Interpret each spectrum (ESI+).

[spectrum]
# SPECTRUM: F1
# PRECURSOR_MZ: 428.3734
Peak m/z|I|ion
283.2706|2|
311.2956|100|C20H39O2+
312.3016|17|
428.3733|74|C25H50NO4+ (precursor)
Call: Ion formula probably C25H50NO4+. A better scan would help confirm this. Retention 5.4 min.

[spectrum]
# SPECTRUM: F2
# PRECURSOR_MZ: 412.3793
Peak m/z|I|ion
80.9537|2|
82.0784|2|
88.9750|1|
102.0894|2|
128.1039|2|
134.9771|1|
215.1328|1|
237.0924|1|
245.0919|1|
260.1353|1|
265.1075|2|
310.1440|2|
311.2957|63|C20H39O2+
312.3015|14|
329.2089|1|
381.0043|2|
384.8776|2|
396.2932|1|
397.3493|2|
412.3806|100|C25H50NO3+ (precursor)
Call: Ion formula probably C25H50NO3+. Retention 5.5 min.
Ranked candidates for C25H50NO3 [M]+: 2-(4-methylmorpholin-4-ium-4-yl)ethyl octadecanoate, CCCCCCCCCCCCCCCCCC(=O)OCC[N+]1(C)CCOCC1, p=0.24; something else, p=0.76

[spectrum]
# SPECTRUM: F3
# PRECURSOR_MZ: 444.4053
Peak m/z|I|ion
95.0868|1|
311.2951|73|C20H39O2+
312.2969|14|
444.4059|100|C26H54NO4+ (precursor)
Call: Ion formula probably C26H54NO4+. A better scan would help confirm this. Retention 5.6 min.

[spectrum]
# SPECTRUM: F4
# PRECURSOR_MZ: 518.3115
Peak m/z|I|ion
80.0561|5|
116.0570|4|
132.1039|13|
133.1021|4|
164.0797|3|
191.0964|6|
209.0742|4|
211.1425|4|
250.9308|6|
281.0417|3|
311.3099|8|
312.2928|4|
378.2382|4|
403.1135|6|
413.9601|4|
438.3582|100|C24H49NNaO4+
438.9976|4|
439.3561|22|
439.6685|4|
440.3563|4|
443.1334|3|
472.8454|3|
488.9808|4|
490.4979|4|
498.4896|5|
507.4933|8|
508.5031|4|
515.1244|4|
Call: C24H49NNaO7S+; most likely C24H49NO7S as [M+Na]+. No structure assigned. Another ion of the same compound would help confirm this. Retention 5.9 min.

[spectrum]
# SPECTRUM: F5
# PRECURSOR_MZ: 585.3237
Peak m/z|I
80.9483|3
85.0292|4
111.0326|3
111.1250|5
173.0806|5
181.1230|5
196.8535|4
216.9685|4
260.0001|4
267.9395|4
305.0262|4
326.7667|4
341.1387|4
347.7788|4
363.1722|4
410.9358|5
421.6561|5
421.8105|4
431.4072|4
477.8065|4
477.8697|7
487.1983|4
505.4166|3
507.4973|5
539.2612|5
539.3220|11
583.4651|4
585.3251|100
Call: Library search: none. Formula: undetermined. Neutral losses: CH2O2 to 539.3220. By mass alone: 85.0292 C4H5O2+. Retention 6.0 min.

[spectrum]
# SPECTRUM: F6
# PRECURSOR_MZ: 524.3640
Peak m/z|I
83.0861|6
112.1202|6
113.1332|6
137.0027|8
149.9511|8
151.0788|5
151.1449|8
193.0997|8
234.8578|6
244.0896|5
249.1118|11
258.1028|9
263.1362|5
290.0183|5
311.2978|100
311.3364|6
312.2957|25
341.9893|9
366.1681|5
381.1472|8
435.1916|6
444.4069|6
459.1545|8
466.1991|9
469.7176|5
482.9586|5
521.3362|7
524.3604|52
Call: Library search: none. Formula: undetermined. By mass alone: 113.1332 C8H17+, 83.0861 C6H11+. Retention 6.3 min.

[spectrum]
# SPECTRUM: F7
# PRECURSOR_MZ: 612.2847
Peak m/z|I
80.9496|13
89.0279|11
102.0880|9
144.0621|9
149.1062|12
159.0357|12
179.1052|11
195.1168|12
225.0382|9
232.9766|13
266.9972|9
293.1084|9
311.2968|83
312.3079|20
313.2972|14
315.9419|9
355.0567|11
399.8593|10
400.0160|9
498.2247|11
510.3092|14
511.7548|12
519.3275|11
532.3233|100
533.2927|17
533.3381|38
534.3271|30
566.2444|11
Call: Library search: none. Formula: undetermined. Neutral losses: C2H6O to 566.2444. Retention 6.3 min.

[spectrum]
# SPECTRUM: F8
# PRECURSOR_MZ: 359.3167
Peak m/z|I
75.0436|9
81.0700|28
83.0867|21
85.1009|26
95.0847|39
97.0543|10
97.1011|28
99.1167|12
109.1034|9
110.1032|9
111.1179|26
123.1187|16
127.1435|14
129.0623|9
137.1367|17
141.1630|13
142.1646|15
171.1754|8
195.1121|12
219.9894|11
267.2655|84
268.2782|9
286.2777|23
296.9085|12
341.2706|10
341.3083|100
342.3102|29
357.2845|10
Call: Composition C21H43O4+; not identified further. A better scan would help confirm this. Retention 6.9 min.

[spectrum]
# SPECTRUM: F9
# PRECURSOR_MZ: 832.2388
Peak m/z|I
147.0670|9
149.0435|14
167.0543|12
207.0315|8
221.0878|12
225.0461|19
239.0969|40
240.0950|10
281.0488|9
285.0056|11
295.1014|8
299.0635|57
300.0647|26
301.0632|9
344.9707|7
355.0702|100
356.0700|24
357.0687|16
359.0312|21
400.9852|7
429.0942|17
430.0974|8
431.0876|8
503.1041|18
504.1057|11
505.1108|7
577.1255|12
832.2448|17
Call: Reads as siloxane background ion. Retention 8.9 min.

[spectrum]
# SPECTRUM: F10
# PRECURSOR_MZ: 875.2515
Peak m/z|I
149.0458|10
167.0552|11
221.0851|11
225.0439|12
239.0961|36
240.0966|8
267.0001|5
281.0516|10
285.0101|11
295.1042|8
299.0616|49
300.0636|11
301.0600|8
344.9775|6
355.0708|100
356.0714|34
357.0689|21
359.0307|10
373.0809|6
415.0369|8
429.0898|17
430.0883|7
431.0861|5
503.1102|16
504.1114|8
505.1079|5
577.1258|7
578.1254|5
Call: Reads as siloxane background ion. Retention 9.1 min.

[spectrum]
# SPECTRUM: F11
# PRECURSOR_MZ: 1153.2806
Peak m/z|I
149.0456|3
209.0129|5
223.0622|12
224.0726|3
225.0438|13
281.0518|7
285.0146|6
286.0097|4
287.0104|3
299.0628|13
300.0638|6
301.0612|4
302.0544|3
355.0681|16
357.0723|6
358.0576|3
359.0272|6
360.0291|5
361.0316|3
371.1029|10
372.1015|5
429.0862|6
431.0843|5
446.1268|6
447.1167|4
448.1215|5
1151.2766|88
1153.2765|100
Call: Reads as siloxane background ion. A better scan would help confirm this. Retention 9.2 min.

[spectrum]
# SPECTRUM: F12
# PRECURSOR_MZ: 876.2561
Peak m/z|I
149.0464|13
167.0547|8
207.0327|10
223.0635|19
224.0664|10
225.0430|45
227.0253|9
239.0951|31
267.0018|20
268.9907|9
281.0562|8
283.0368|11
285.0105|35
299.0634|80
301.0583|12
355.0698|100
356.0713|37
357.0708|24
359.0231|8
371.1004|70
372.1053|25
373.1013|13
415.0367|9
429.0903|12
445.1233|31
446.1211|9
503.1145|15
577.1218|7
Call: Reads as siloxane background ion. Retention 9.3 min.

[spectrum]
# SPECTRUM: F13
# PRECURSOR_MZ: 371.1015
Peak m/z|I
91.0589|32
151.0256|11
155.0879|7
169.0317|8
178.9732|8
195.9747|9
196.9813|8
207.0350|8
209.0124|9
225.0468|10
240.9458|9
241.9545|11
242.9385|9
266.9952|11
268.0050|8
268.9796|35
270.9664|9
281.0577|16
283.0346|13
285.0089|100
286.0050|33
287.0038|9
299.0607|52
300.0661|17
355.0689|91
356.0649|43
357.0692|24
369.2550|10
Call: Reads as siloxane background ion. Retention 9.6 min.

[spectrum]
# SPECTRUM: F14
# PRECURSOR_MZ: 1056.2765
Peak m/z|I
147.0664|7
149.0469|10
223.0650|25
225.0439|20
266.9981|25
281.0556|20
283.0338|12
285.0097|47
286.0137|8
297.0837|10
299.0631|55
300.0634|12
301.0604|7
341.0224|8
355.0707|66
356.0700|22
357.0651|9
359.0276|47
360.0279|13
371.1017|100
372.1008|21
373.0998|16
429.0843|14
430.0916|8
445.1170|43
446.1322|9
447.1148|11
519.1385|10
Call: Reads as siloxane background ion. Retention 9.7 min.

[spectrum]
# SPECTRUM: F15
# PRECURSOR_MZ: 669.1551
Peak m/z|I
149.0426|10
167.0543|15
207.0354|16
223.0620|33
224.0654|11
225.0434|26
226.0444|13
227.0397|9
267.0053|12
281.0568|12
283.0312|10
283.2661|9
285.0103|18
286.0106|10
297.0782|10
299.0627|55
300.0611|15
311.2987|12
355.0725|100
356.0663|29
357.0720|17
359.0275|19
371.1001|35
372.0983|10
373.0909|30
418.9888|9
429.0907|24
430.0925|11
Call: Reads as siloxane background ion. Retention 9.7 min.

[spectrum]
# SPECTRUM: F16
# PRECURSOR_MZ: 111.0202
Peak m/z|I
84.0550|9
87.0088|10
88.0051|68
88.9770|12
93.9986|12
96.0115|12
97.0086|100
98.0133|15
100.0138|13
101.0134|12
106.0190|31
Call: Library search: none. Formula: undetermined. Retention 9.8 min.

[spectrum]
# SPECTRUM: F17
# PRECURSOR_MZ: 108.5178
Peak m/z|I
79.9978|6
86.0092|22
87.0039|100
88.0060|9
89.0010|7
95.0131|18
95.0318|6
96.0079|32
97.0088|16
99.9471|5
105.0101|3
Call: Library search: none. Formula: undetermined. Retention 10.0 min.

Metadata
Species named by the depositors: Homo sapiens
MS platform: maXis
Study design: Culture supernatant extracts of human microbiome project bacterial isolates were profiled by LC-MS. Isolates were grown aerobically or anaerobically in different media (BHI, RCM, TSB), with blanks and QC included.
Extract: SPE, 100% methanol elution
Material: culture supernatant
Medium: tryptic soy broth
Method: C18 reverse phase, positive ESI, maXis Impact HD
Setting: anaerobic
Dataset: HMP cultures full set
Accession: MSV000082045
